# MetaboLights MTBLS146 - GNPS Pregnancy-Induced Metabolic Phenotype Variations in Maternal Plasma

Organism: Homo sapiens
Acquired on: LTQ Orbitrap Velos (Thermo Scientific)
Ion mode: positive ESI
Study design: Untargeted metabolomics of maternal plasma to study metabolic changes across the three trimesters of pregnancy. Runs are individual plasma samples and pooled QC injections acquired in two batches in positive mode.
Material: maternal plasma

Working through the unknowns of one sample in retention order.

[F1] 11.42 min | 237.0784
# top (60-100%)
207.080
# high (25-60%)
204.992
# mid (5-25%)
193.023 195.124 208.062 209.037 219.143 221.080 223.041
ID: Reads as siloxane background ion. A better scan would help confirm this. Estimated probability 0.93.

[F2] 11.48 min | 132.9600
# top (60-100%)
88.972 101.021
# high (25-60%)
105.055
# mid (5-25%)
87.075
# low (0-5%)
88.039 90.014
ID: Reads as inorganic or metal-containing ion. A better scan would help confirm this. Estimated probability 0.78.

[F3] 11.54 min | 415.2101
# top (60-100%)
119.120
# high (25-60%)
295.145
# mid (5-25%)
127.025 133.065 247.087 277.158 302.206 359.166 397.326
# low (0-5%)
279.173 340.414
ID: Best ion formula, uncertain: C24H31O6+. A better scan would help confirm this. Some main peaks are unassigned, so the spectrum may be mixed.

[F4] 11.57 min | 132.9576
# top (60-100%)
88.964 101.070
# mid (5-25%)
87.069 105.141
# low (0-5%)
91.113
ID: Reads as inorganic or metal-containing ion. A better scan would help confirm this. Estimated probability 0.74.

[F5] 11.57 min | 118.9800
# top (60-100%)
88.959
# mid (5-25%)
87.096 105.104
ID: Reads as inorganic or metal-containing ion. A better scan would help confirm this. Estimated probability 0.78.

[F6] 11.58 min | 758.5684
# top (60-100%)
496.376 [C25H55NO6P+] 502.361 [C27H53NO5P+]
# high (25-60%)
478.393 497.376 [C29H54O4P+] 503.358
# mid (5-25%)
479.395 498.385 504.375 519.286 520.365 521.370 575.523 576.529 577.540
# low (0-5%)
522.358 [C26H53NO7P+]
ID: Best ion formula, uncertain: C42H81NO8P+. A better scan would help confirm this. Estimated probability 0.76.

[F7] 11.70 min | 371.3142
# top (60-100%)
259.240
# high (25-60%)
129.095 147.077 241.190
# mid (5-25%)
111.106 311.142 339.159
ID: Best ion formula, uncertain: C22H43O4+. A better scan would help confirm this. Some main peaks are unassigned, so the spectrum may be mixed.

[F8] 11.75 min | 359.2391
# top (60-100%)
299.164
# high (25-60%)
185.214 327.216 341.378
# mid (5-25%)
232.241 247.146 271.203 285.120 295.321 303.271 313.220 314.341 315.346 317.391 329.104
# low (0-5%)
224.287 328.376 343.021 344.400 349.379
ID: Reads as siloxane background ion. A better scan would help confirm this. Estimated probability 0.93.

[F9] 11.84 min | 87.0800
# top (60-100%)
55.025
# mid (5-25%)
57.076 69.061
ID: Best ion formula, uncertain: C5H11O+. A better scan would help confirm this. Some main peaks are unassigned, so the spectrum may be mixed.

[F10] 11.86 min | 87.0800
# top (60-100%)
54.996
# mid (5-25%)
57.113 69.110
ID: Ion formula C5H11O+; adduct and structure open. A better scan would help confirm this. Some main peaks are unassigned, so the spectrum may be mixed.

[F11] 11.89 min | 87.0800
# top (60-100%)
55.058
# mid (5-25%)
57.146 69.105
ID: Ion formula C5H11O+; adduct and structure open. A better scan would help confirm this. Some main peaks are unassigned, so the spectrum may be mixed.

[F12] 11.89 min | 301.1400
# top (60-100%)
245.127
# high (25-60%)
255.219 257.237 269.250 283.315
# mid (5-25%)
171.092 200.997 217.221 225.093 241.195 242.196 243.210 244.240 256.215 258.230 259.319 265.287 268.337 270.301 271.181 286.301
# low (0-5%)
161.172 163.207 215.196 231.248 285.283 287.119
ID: Best ion formula, uncertain: C16H22NaO4+. This ion alone may not settle the call. Some main peaks are unassigned, so the spectrum may be mixed.

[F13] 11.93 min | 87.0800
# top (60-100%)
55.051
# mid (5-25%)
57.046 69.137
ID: Ion formula C5H11O+; adduct and structure open. A better scan would help confirm this. Some main peaks are unassigned, so the spectrum may be mixed.

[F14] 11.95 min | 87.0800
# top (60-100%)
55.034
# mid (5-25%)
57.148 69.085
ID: Best ion formula, uncertain: C5H11O+. A better scan would help confirm this. Some main peaks are unassigned, so the spectrum may be mixed.

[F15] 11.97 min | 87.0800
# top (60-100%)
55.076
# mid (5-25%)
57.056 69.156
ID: Best ion formula, uncertain: C5H11O+. A better scan would help confirm this. Some main peaks are unassigned, so the spectrum may be mixed.
